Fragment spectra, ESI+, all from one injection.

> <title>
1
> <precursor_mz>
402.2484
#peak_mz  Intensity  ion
79.055  8  C6H7+
81.070  9  C6H9+
83.086  8  C6H11+
93.070  11  C7H9+
95.086  43  C7H11+
97.065  100  C6H9O+
99.044  31  C5H7O2+
99.081  10  C6H11O+
101.060  8  C5H9O2+
107.086  12  C8H11+
109.065  11  C7H9O+
109.102  34  C8H13+
111.081  28  C7H11O+
113.060  12  C6H9O2+
121.101  15
123.081  45
123.117  14  C9H15+
125.096  11  C8H13O+
133.101  9
137.096  19
139.075  15  C8H11O2+
153.091  21  C9H13O2+
155.107  24  C9H15O2+
169.086  10  C9H13O3+
181.122  17  C11H17O2+
195.138  9  C12H19O2+
197.117  19  C11H17O3+
235.096  17
Best ion formula, uncertain: C20H36NO7+. Retention 9.7 min.

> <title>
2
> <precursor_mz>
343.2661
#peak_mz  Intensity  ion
77.006  23  C2H5OS+
81.070  18  C6H9+
83.086  6  C6H11+
93.070  2
95.016  100  C2H7O2S+
95.086  22  C7H11+
97.102  6  C7H13+
109.101  15  C8H13+
111.117  2
117.037  4
118.032  4
121.101  3
123.117  5  C9H15+
131.052  2
135.117  2
137.132  2
145.068  2
223.096  2
224.100  4
245.157  2
247.242  4
259.172  3
273.188  3
287.133  2
287.203  6
307.246  4
325.256  52  C20H37OS+
343.267  8  C20H39O2S+ (precursor)
Likely formula C20H38O2S ([M+H]+, ion C20H39O2S+). Retention 9.7 min.
Structure candidates for C20H38O2S [M+H]+, most likely first: CCCCCC=CCC=CCCCCCCCCS(=O)CCO (in silico) (0.18) | other (0.82)

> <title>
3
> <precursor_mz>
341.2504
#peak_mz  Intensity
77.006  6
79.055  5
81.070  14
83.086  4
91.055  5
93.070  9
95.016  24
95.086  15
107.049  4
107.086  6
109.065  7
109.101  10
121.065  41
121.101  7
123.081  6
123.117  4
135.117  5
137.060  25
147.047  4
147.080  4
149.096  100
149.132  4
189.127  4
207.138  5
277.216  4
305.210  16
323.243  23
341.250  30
Candidate ion formulas, none certain: C20H37O2S+, score 0.65. Assuming C20H37O2S+: fragments: 323.243 C20H35OS+, 207.138 C13H19O2+, 149.132 C11H17+, 149.096 C10H13O+, 147.080 C10H11O+, 147.047 C6H11O2S+, 137.060 C8H9O2+, 135.117 C10H15+, 121.065 C8H9O+, 109.101 C8H13+, 109.065 C7H9O+, 107.086 C8H11+, 95.086 C7H11+, 95.016 C2H7O2S+, 93.070 C7H9+, 91.055 C7H7+, 83.086 C6H11+, 81.070 C6H9+, 79.055 C6H7+, 77.006 C2H5OS+. Retention 9.7 min.

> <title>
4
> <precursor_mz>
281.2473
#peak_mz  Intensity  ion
81.070  37  C6H9+
83.086  19  C6H11+
85.065  14  C5H9O+
93.070  17  C7H9+
95.086  61  C7H11+
99.045  14  C5H7O2+
107.086  23  C8H11+
109.101  44  C8H13+
119.086  21  C9H11+
121.101  25
123.081  26
123.117  29  C9H15+
133.101  21
135.117  20  C10H15+
137.096  32
147.117  14  C11H15+
161.096  13
165.091  36
179.107  53
207.101  42
221.153  60
225.112  26
235.169  21
245.226  13  C18H29+
263.164  100
263.200  13
264.076  17
281.247  19  C18H33O2+ (precursor)
Ion formula C18H33O2+; adduct and structure open. Retention 9.7 min.

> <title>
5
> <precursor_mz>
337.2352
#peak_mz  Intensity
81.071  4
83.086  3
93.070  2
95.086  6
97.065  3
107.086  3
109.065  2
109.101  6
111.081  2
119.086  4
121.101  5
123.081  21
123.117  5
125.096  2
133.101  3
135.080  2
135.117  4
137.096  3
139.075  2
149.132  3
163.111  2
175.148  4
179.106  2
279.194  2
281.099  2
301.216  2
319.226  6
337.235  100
Losses from the precursor: H2O to 319.226. By mass alone: 135.117 C10H15+, 123.117 C9H15+, 119.086 C9H11+, 111.081 C7H11O+, 109.101 C8H13+, 109.065 C7H9O+, 107.086 C8H11+, 97.065 C6H9O+, 95.086 C7H11+, 93.070 C7H9+, 83.086 C6H11+, 81.071 C6H9+. Candidate ion formulas, none certain: C18H34NaO4+, score 0.28. Retention 9.7 min.

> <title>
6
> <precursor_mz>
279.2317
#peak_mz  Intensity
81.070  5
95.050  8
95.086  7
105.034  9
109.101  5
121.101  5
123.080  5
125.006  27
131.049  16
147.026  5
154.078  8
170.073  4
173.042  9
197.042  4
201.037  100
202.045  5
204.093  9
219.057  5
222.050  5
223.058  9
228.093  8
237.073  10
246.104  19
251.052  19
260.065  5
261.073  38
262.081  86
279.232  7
Ion formula C18H31O2+; adduct and structure open. This scan alone may not settle the call. Retention 9.7 min.

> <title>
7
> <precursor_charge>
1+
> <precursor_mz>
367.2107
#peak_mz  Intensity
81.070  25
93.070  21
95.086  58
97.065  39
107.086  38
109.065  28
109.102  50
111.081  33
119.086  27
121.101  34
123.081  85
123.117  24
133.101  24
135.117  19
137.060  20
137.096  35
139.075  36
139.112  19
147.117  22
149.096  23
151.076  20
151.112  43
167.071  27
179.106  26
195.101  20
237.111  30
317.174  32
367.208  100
Candidate ion formulas, none certain: C20H31O6+, score 0.89. Assuming C20H31O6+: assigned ions: 167.071 C9H11O3+, 151.112 C10H15O+, 151.076 C9H11O2+, 149.096 C10H13O+, 147.117 C11H15+, 139.112 C9H15O+, 139.075 C8H11O2+, 137.060 C8H9O2+, 135.117 C10H15+, 123.117 C9H15+, 119.086 C9H11+, 111.081 C7H11O+, 109.102 C8H13+, 109.065 C7H9O+, 107.086 C8H11+, 97.065 C6H9O+, 95.086 C7H11+, 93.070 C7H9+, 81.070 C6H9+. Retention 9.8 min.

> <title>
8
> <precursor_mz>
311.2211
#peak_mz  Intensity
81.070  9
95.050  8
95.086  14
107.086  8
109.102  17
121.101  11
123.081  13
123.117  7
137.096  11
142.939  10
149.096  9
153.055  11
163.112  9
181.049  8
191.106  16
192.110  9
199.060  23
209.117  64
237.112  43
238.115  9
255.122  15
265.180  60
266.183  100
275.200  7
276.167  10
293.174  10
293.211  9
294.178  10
Best ion formula, uncertain: C18H31O4+. Much of the strong signal is not assigned to this ion. Retention 9.8 min.

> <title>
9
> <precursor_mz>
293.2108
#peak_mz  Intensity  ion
81.070  17  C6H9+
93.070  13  C7H9+
95.050  28  C6H7O+
95.086  24  C7H11+
107.086  12  C8H11+
109.102  24  C8H13+
121.101  18
123.081  23
137.096  21
145.101  12  C11H13+
149.023  14
149.096  26  C10H13O+
151.075  25  C9H11O2+
153.091  13  C9H13O2+
163.112  21  C11H15O+
177.091  15  C11H13O2+
179.143  16  C12H19O+
181.049  16
191.106  51  C12H15O2+
193.122  13  C12H17O2+
209.117  49  C12H17O3+
219.102  37
237.112  100
247.169  73  C16H23O2+
265.179  17
275.164  71
275.200  12
293.210  39  C18H29O3+ (precursor)
Ion formula C18H29O3+; adduct and structure open. Retention 9.8 min.

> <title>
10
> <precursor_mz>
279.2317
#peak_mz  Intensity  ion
81.070  39  C6H9+
95.050  57  C6H7O+
95.086  53  C7H11+
107.086  27  C8H11+
109.065  30  C7H9O+
109.102  39  C8H13+
121.101  35
123.081  50
123.117  20  C9H15+
125.006  28
133.101  22
135.117  22  C10H15+
137.096  20
161.097  22
163.111  20  C11H15O+
179.107  21  C11H15O2+
201.037  100
203.107  30
219.057  34
219.138  20
221.189  20
246.103  19
251.053  27
261.073  44
261.147  36
261.221  19
262.081  96
279.231  69  C18H31O2+ (precursor)
Ion formula C18H31O2+; adduct and structure open. Retention 9.8 min.

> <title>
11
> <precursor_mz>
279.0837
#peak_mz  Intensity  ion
81.070  10  C6H9+
83.086  5  C6H11+
93.070  6  C7H9+
95.050  16  C6H7O+
95.086  14  C7H11+
107.086  8  C8H11+
109.065  7  C7H9O+
109.102  10  C8H13+
119.086  5  C9H11+
121.101  10
123.081  10
123.117  4  C9H15+
125.006  5
133.101  4
135.117  7
137.096  6
161.132  5
163.112  6
177.091  5  C11H13O2+
179.107  5
201.037  23  C6H10NaO6+
219.057  10
221.190  7
261.073  9  C12H14NaO5+
261.148  8
261.221  5
262.081  26  C12H15NaO5+•
279.084  100  C12H16NaO6+ (precursor)
Best ion formula, uncertain: C12H16NaO6+. Retention 9.8 min.

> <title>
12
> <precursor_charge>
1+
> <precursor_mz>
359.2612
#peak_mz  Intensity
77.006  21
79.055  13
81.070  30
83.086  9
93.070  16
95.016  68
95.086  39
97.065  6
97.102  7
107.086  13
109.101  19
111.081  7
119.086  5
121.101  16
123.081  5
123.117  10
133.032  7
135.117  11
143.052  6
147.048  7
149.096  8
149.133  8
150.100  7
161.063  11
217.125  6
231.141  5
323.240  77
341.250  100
By mass alone: 149.133 C11H17+, 135.117 C10H15+, 123.117 C9H15+, 111.081 C7H11O+, 109.101 C8H13+, 107.086 C8H11+, 97.102 C7H13+, 97.065 C6H9O+, 95.086 C7H11+, 93.070 C7H9+, 83.086 C6H11+, 81.070 C6H9+, 79.055 C6H7+. Retention 9.9 min.

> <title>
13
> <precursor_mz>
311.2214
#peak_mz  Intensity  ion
81.070  16  C6H9+
83.086  11  C6H11+
93.070  9  C7H9+
95.050  9  C6H7O+
95.086  18  C7H11+
97.065  8  C6H9O+
107.086  12  C8H11+
109.101  25  C8H13+
119.086  8  C9H11+
121.101  17
123.081  27
123.117  12  C9H15+
137.096  14
139.075  11  C8H11O2+
149.096  11  C10H13O+
153.055  11  C8H9O3+
181.050  9
191.106  15
199.060  25
209.117  84  C12H17O3+
237.112  60
255.123  21
265.180  49  C16H25O3+
266.183  100
275.200  20  C18H27O2+
293.174  14
293.211  26  C18H29O3+
294.178  9
Best ion formula, uncertain: C18H31O4+. Retention 9.9 min.

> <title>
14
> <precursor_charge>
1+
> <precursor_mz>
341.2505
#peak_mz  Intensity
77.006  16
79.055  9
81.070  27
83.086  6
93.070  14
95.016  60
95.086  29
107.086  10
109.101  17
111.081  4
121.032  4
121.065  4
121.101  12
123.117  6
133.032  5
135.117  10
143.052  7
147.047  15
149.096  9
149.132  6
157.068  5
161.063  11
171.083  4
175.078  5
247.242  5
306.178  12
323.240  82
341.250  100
Losses from the precursor: H2O to 323.240. By mass alone: 149.132 C11H17+, 135.117 C10H15+, 123.117 C9H15+, 109.101 C8H13+, 107.086 C8H11+, 95.086 C7H11+, 93.070 C7H9+, 83.086 C6H11+, 81.070 C6H9+, 79.055 C6H7+. Candidate ion formulas, none certain: C20H37O2S+, score 0.21. Retention 9.9 min.

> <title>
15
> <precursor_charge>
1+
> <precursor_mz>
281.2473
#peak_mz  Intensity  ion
81.070  35  C6H9+
83.086  17  C6H11+
85.065  12  C5H9O+
93.070  14  C7H9+
95.086  49  C7H11+
97.102  11  C7H13+
99.044  12  C5H7O2+
107.086  19  C8H11+
109.101  39  C8H13+
119.086  13  C9H11+
121.101  17
123.081  28
123.117  21  C9H15+
133.101  13
135.117  13  C10H15+
137.096  11
147.117  10  C11H15+
149.133  10  C11H17+
165.091  100
179.106  16
183.102  15
207.102  16
221.154  29
225.112  13
245.227  10  C18H29+
263.164  11
263.201  9
281.245  23  C18H33O2+ (precursor)
Ion formula C18H33O2+; adduct and structure open. Likely class: Fatty Acyls. Retention 9.9 min.

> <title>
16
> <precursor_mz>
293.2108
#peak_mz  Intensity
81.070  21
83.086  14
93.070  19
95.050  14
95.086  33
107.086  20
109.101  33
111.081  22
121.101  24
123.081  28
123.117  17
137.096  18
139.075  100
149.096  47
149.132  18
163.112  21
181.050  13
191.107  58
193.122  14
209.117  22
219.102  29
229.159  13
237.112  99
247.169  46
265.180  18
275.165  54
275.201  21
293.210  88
Losses from the precursor: H2O to 275.201, C2H4 to 265.180, C2H6O to 247.169. By mass alone: 123.117 C9H15+, 111.081 C7H11O+, 109.101 C8H13+, 107.086 C8H11+, 95.086 C7H11+, 95.050 C6H7O+, 93.070 C7H9+, 83.086 C6H11+, 81.070 C6H9+. Retention 9.9 min.

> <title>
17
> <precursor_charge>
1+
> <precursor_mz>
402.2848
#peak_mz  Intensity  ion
81.071  15  C6H9+
93.070  13  C7H9+
95.086  67  C7H11+
97.065  100  C6H9O+
99.044  28  C5H7O2+
99.081  61  C6H11O+
101.060  19  C5H9O2+
107.086  14  C8H11+
109.065  12  C7H9O+
109.102  47  C8H13+
111.081  26  C7H11O+
113.060  16  C6H9O2+
121.101  25
123.081  31
123.117  15  C9H15+
125.096  11  C8H13O+
137.096  21
139.075  10  C8H11O2+
139.112  16  C9H15O+
149.096  10  C10H13O+
153.091  12  C9H13O2+
155.107  52  C9H15O2+
167.107  26  C10H15O2+
169.123  9  C10H17O2+
185.117  9  C10H17O3+
197.117  11  C11H17O3+
197.153  9
209.117  17  C12H17O3+
Likely formula C21H36O6 ([M+NH4]+, ion C21H40NO6+). Retention 9.9 min.

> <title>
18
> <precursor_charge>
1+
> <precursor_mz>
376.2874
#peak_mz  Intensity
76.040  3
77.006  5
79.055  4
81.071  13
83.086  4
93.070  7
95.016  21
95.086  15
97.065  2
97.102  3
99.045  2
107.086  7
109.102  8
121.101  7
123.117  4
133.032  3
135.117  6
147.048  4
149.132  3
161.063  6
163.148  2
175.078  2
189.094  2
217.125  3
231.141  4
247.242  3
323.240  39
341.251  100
Losses from the precursor: H2O + NH3 to 341.251. Candidate ion formulas, none certain: C20H42NO3S+, score 0.70. The first would be C20H41NO3S as [M+H]+. Assuming C20H42NO3S+: fragments: 341.251 C20H37O2S+, 323.240 C20H35OS+, 231.141 C12H23O2S+, 161.063 C7H13O2S+, 147.048 C6H11O2S+, 135.117 C10H15+, 123.117 C9H15+, 109.102 C8H13+, 107.086 C8H11+, 95.086 C7H11+, 95.016 C2H7O2S+, 93.070 C7H9+, 81.071 C6H9+, 79.055 C6H7+, 77.006 C2H5OS+. Retention 10.0 min.

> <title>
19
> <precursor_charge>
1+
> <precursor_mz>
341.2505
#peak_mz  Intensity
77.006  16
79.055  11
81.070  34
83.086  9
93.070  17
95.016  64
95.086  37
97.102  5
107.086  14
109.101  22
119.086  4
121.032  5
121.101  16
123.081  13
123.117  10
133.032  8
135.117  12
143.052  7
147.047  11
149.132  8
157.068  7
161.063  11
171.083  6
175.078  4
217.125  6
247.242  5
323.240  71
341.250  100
By mass alone: 149.132 C11H17+, 135.117 C10H15+, 123.117 C9H15+, 119.086 C9H11+, 109.101 C8H13+, 107.086 C8H11+, 97.102 C7H13+, 95.086 C7H11+, 93.070 C7H9+, 83.086 C6H11+, 81.070 C6H9+, 79.055 C6H7+. Retention 10.0 min.

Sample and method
Instrument: Q Exactive
Study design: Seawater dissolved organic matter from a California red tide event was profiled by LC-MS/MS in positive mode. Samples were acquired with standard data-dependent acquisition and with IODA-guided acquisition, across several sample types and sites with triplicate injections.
Sample metadata: run type: blank; method: IODA acquisition, positive mode
Data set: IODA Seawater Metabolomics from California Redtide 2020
